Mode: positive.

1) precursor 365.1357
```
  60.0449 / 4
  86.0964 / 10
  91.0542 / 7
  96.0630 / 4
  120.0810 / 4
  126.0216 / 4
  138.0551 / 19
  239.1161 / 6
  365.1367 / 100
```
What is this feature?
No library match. Formula candidates: C17H21N2O7+ (90% of fragment height). Fragments with one fitting formula: 138.0551 C7H8NO2+, 120.0810 C8H10N+, 91.0542 C7H7+, 86.0964 C5H12N+, 60.0449 C2H6NO+. Retention time: 3.9 min.

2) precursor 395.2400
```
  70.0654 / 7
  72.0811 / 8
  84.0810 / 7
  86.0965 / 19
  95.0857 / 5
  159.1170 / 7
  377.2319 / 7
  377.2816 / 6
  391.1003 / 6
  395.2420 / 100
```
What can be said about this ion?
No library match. No formula scored well. Fragments with one fitting formula: 159.1170 C12H15+, 95.0857 C7H11+, 86.0965 C5H12N+, 84.0810 C5H10N+, 72.0811 C4H10N+, 70.0654 C4H8N+. Retention time: 3.9 min.

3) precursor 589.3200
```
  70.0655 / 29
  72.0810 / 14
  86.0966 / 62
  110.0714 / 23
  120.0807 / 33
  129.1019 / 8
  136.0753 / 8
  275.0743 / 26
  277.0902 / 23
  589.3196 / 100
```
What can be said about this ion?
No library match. No formula scored well. Fragments with one fitting formula: 120.0807 C8H10N+, 86.0966 C5H12N+, 72.0810 C4H10N+, 70.0655 C4H8N+. Retention time: 3.9 min.

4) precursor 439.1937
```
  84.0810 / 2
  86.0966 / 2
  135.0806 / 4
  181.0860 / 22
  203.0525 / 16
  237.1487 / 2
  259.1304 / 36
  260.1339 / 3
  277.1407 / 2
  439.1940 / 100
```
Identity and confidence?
Ion formula probably C20H32NaO9+. Retention time: 3.9 min.
Annotated peaks: 439.1940: C20H32NaO9+ (precursor); 277.1407: C14H22NaO4+; 259.1304: C14H20NaO3+; 237.1487: C14H21O3+; 203.0525: C6H12NaO6+; 181.0860: C10H13O3+; 135.0806: C9H11O+

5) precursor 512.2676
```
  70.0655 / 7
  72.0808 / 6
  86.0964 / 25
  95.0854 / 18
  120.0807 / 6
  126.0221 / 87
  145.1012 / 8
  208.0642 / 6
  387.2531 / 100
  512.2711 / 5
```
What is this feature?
Ion C26H42NO7S+, likely [M+H]+ of C26H41NO7S; structure open. Class: Steroids and steroid derivatives. Retention time: 3.9 min.
Annotated peaks: 512.2711: C26H42NO7S+ (precursor); 387.2531: C24H35O4+; 208.0642: C7H14NO4S+; 145.1012: C11H13+; 126.0221: C2H8NO3S+; 120.0807: C8H10N+; 95.0854: C7H11+; 86.0964: C5H12N+; 72.0808: C4H10N+; 70.0655: C4H8N+

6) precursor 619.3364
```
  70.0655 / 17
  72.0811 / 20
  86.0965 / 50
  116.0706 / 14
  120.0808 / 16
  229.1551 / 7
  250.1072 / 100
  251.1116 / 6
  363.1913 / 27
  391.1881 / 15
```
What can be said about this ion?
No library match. No formula scored well. Fragments with one fitting formula: 120.0808 C8H10N+, 116.0706 C5H10NO2+, 86.0965 C5H12N+, 72.0811 C4H10N+, 70.0655 C4H8N+. Retention time: 3.9 min.

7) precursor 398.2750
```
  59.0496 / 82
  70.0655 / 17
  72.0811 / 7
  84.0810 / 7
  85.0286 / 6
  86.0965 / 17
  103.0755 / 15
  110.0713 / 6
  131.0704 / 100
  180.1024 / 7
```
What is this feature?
Ion C18H40NO8+, likely [M+NH4]+ of C18H36O8; structure open. Class: Organooxygen compounds. A better scan would help confirm this. Retention time: 3.9 min.
Annotated peaks: 180.1024: C10H14NO2+; 131.0704: C6H11O3+; 103.0755: C5H11O2+; 85.0286: C4H5O2+; 59.0496: C3H7O+
Ranked candidates for C18H36O8 [M+NH4]+: CC(O)COC(C)COC(C)COC(C)COC(C)COC(C)C(=O)O (in silico): 0.16; CC(O)COC(C)COC(C)COC(C)C(=O)OC(C)COC(C)CO: 0.03; other: 0.81

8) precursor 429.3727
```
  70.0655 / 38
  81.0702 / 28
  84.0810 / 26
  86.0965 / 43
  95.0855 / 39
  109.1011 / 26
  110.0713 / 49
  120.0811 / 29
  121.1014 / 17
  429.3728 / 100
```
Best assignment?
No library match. No formula scored well. Fragments with one fitting formula: 121.1014 C9H13+, 120.0811 C8H10N+, 110.0713 C5H8N3+, 109.1011 C8H13+, 95.0855 C7H11+, 86.0965 C5H12N+, 84.0810 C5H10N+, 81.0702 C6H9+, 70.0655 C4H8N+. Retention time: 4.0 min.

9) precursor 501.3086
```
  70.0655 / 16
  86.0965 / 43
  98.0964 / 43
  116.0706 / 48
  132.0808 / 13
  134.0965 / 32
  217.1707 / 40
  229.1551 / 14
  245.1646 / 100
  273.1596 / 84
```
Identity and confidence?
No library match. No formula scored well. Fragments with one fitting formula: 134.0965 C9H12N+, 132.0808 C9H10N+, 116.0706 C5H10NO2+, 98.0964 C6H12N+, 86.0965 C5H12N+, 70.0655 C4H8N+. Retention time: 4.0 min.

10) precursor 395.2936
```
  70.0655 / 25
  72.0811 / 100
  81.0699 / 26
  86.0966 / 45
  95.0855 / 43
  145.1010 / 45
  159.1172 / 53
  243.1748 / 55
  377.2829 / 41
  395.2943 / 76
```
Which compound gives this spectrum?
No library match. No formula scored well. Mass differences fit H2O to 377.2829. Fragments with one fitting formula: 159.1172 C12H15+, 145.1010 C11H13+, 95.0855 C7H11+, 86.0966 C5H12N+, 81.0699 C6H9+, 72.0811 C4H10N+, 70.0655 C4H8N+. Retention time: 4.0 min.

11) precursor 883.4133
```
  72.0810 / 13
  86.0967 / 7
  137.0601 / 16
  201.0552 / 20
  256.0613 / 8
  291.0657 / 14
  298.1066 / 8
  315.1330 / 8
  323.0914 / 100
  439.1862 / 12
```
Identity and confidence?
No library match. No formula scored well. Fragments with one fitting formula: 86.0967 C5H12N+, 72.0810 C4H10N+. Retention time: 3.9 min.

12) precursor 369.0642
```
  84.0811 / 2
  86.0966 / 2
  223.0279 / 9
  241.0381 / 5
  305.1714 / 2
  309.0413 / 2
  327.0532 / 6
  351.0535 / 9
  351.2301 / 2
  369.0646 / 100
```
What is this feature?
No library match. No formula scored well. Mass differences fit H2O to 351.0535, C2H2O to 327.0532. Fragments with one fitting formula: 86.0966 C5H12N+, 84.0811 C5H10N+. Retention time: 3.9 min.

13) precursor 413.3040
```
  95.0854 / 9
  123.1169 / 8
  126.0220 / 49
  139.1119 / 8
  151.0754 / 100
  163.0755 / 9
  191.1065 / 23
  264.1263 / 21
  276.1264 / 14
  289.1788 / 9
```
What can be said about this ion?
Ion formula C27H41O3+; adduct and structure open. A better scan would help confirm this. Retention time: 4.0 min.
Annotated peaks: 289.1788: C18H25O3+; 191.1065: C12H15O2+; 163.0755: C10H11O2+; 151.0754: C9H11O2+; 139.1119: C9H15O+; 123.1169: C9H15+; 95.0854: C7H11+

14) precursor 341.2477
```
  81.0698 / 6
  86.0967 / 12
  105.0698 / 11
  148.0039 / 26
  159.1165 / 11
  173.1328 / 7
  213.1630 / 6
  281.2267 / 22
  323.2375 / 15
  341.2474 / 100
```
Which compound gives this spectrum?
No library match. No formula scored well. Mass differences fit H2O to 323.2375, C2H4O2 to 281.2267. Fragments with one fitting formula: 173.1328 C13H17+, 159.1165 C12H15+, 105.0698 C8H9+, 86.0967 C5H12N+, 81.0698 C6H9+. Retention time: 4.0 min.

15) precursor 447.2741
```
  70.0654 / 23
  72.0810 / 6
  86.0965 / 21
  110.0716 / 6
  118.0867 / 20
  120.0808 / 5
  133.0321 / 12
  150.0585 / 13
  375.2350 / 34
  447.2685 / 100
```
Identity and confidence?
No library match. No formula scored well. Fragments with one fitting formula: 120.0808 C8H10N+, 118.0867 C5H12NO2+, 86.0965 C5H12N+, 72.0810 C4H10N+, 70.0654 C4H8N+. Retention time: 3.9 min.

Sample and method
Source: Mus musculus
Instrument: Q Exactive
Preparation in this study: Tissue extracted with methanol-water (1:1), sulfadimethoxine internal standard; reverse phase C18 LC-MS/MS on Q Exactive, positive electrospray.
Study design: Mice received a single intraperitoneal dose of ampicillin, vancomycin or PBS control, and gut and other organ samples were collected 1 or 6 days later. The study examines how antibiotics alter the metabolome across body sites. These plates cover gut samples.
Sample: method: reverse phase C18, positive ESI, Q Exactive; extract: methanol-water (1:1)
Project: ABX 3D Mouse Plates 1-16
MassIVE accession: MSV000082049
